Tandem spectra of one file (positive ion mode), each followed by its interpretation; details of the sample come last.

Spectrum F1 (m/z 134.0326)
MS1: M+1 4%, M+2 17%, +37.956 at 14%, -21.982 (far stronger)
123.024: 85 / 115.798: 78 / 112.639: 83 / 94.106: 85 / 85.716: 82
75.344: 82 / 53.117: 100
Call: The ion is C4H5N3NaO+. Another ion of the same compound would help confirm this. Much of the strong signal is not assigned to this ion. RT 3.0 min. Energy setting: 35.

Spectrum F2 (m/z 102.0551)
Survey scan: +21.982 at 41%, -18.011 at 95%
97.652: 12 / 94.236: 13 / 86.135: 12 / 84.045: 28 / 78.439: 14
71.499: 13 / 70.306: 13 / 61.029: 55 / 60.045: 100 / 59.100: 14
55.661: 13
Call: The ion is C4H8NO2+. May be an in-source fragment. Confidence 1.00. RT 6.2 min. Energy setting: 35.
Fragment ions: 84.045 = C4H6NO+; 61.029 = C2H5O2+; 60.045 = C2H6NO+

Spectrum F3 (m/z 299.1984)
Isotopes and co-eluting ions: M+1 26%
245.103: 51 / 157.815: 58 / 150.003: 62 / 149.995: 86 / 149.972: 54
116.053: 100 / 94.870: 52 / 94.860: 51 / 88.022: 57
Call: The ion is C15H32KO3+. Another ion of the same compound would help confirm this. Much of the strong signal is not assigned to this ion. RT 20.3 min. Energy setting: 35.

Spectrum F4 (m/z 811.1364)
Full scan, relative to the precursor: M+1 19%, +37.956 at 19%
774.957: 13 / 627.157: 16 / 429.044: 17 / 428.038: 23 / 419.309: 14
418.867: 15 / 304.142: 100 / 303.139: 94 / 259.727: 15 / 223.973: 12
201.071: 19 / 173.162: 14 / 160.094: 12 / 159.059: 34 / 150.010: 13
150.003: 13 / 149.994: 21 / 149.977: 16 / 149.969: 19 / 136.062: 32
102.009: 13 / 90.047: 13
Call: [M+H]+ of C23H38N7O17P3S, probably Acetyl-CoA, CC(=O)SCCNC(=O)CCNC(=O)C(O)C(C)(C)COP(=O)(O)OP(=O)(O)OCC1OC(n2cnc3c(N)ncnc32)C(O)C1OP(=O)(O)O. Class: Fatty Acyls. What was isolated is the M+1 isotope of that ion. Confidence 0.77. RT 6.0 min. Energy setting: 35.

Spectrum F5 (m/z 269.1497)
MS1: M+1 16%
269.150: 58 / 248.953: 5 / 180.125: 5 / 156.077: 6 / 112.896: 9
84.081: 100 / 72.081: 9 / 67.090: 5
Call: Best ion formula, uncertain: C13H21N2O4+. Another ion of the same compound would help confirm this. Confidence 0.76. RT 5.9 min. Energy setting: 35.
Fragment ions: 269.150 = precursor; 84.081 = C5H10N+; 72.081 = C4H10N+

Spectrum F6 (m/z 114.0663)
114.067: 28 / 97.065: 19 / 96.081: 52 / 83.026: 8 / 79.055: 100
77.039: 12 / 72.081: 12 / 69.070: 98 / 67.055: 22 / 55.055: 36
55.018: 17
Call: The ion is C4H8N3O+. The spectrum may be mixed. RT 2.8 min. Energy setting: 35.

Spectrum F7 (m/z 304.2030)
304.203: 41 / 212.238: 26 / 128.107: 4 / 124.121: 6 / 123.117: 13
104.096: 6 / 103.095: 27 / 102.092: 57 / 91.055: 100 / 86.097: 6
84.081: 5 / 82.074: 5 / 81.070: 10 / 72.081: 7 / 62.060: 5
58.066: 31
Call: Tentatively CC1(C)CC(OC(=O)CCC(=O)O)CC(C)(C)N1CCO (C15H27NO5, [M+H]+). What was isolated is the M+2 isotope of that ion. Confidence 0.54. The spectrum may be mixed. RT 3.0 min. Energy setting: 35.

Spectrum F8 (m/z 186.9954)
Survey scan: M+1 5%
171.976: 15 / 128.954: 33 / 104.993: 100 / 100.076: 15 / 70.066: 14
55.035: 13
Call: Unknown. RT 7.7 min. Energy setting: 35.

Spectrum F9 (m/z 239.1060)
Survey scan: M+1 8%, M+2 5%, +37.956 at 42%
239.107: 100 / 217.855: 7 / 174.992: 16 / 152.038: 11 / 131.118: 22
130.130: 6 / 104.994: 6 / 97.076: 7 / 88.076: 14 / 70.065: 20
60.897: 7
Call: Tentatively 4-(2-Hydroxyethyl)-1-piperazineethanesulfonic acid, O=S(=O)(O)CCN1CCN(CCO)CC1 (C8H18N2O4S, [M+H]+). Confidence 0.69. RT 4.0 min. Energy setting: 35.
Fragment ions: 239.107 = precursor; 152.038 = C4H10NO3S+; 131.118 = C6H15N2O+; 97.076 = C5H9N2+; 88.076 = C4H10NO+; 70.065 = C4H8N+
Ranked candidates for C8H18N2O4S [M+H]+: 4-(2-Hydroxyethyl)-1-piperazineethanesulfonic acid, O=S(=O)(O)CCN1CCN(CCO)CC1, p=0.69; not listed, p=0.31

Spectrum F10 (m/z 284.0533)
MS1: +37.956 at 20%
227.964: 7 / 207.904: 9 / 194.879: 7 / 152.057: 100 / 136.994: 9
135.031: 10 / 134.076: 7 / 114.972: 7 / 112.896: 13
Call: Candidate ion formulas, none certain: C11H14N3O2S2+ (score 0.09, explains 57%). RT 5.4 min. Energy setting: 35.

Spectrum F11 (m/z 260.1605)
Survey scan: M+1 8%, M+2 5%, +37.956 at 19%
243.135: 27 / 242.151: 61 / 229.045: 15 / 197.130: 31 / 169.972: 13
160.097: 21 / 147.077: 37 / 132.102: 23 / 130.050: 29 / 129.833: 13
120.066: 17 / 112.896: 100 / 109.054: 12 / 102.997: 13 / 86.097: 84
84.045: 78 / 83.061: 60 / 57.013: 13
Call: Likely formula C11H21N3O4 ([M+H]+, ion C11H22N3O4+). Confidence 0.98. RT 3.1 min. Energy setting: 35.
Fragment ions: 243.135 = C11H19N2O4+; 242.151 = C11H20N3O3+; 197.130 = C10H17N2O2+; 160.097 = C7H14NO3+; 147.077 = C5H11N2O3+; 132.102 = C6H14NO2+; 130.050 = C5H8NO3+; 120.066 = C4H10NO3+; 109.054 = C6H7NO+•; 86.097 = C5H12N+; 84.045 = C4H6NO+; 83.061 = C4H7N2+

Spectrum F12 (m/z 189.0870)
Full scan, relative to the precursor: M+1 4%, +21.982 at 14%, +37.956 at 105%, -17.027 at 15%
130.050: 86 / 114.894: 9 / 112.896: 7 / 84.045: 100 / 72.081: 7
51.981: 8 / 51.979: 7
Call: Likely formula C7H12N2O4 ([M+H]+, ion C7H13N2O4+). Class: Carboxylic acids and derivatives. Confidence 0.81. RT 3.1 min. Energy setting: 35.
Fragment ions: 130.050 = C5H8NO3+; 84.045 = C4H6NO+; 72.081 = C4H10N+
Ranked candidates for C7H12N2O4 [M+H]+: Aceglutamide, CC(=O)NC(CCC(N)=O)C(=O)O, p=0.33; not listed, p=0.67

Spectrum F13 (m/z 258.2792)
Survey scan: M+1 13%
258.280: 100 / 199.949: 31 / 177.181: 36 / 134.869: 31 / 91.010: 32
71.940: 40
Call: Best ion formula, uncertain: C16H36NO+. Much of the strong signal is not assigned to this ion. RT 3.1 min. Energy setting: 35.

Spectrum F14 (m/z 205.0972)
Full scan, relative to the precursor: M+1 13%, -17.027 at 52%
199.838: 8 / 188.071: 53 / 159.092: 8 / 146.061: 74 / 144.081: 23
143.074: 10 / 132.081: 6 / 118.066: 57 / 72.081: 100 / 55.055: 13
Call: [M+H]+ of C11H12N2O2, probably Tryptophan, NC(Cc1c[nH]c2ccccc12)C(=O)O. Class: Indoles and derivatives. Confidence 0.89. RT 4.8 min. Energy setting: 35.
Fragment ions: 188.071 = C11H10NO2+; 159.092 = C10H11N2+ tryptophan immonium; 146.061 = C9H8NO+; 144.081 = C10H10N+; 132.081 = C9H10N+; 118.066 = C8H8N+; 55.055 = C4H7+
Ranked candidates for C11H12N2O2 [M+H]+: Tryptophan, NC(Cc1c[nH]c2ccccc12)C(=O)O, p=0.89; not listed, p=0.11

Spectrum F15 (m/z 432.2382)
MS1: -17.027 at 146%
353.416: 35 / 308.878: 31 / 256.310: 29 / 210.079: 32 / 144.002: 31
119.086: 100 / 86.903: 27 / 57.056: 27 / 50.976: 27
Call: Best ion formula, uncertain: C24H34NO6+. Another ion of the same compound would help confirm this. Much of the strong signal is not assigned to this ion. RT 2.2 min. Energy setting: 35.

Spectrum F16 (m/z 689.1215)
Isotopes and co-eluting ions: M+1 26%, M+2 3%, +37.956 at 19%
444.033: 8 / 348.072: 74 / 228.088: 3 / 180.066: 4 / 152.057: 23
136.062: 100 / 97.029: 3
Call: Unknown. RT 6.2 min. Energy setting: 35.

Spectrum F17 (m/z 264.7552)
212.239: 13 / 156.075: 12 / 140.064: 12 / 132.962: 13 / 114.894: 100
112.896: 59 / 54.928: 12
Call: Reads as inorganic or metal-containing ion. Confidence 0.65. RT 21.3 min. Energy setting: 35.

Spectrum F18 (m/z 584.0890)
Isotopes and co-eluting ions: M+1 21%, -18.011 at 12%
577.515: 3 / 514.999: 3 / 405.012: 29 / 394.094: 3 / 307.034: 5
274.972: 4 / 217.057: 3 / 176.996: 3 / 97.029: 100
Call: Tentatively Uridine diphosphate glucose, O=c1nc(O)ccn1C1OC(COP(=O)(O)OP(=O)(O)OC2OC(CO)C(O)C(O)C2O)C(O)C1O or a related isomer (C15H24N2O17P2, [M+NH4]+). Class: Pyrimidine nucleotides. Confidence 0.58. RT 6.2 min. Energy setting: 35.
Fragment ions: 405.012 = C9H15N2O12P2+; 307.034 = C9H12N2O8P+; 97.029 = C5H5O2+
Ranked candidates for C15H24N2O17P2 [M+NH4]+: Uridine diphosphate glucose, O=c1nc(O)ccn1C1OC(COP(=O)(O)OP(=O)(O)OC2OC(CO)C(O)C(O)C2O)C(O)C1O, p=0.58; not listed, p=0.42

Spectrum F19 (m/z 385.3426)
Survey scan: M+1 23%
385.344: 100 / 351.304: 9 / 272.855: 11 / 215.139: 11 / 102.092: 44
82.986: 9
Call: Best ion formula, uncertain: C22H45N2O3+. Confidence 0.71. RT 3.9 min. Energy setting: 35.
Fragment ions: 385.344 = precursor; 102.092 = C5H12NO+

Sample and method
Organism or sample type: Vibrio cholerae
Mass spectrometer: Thermo Fusion Orbitrap
Strain: N16961 background
Method: hilic pos
Material: bacterial cells
Sample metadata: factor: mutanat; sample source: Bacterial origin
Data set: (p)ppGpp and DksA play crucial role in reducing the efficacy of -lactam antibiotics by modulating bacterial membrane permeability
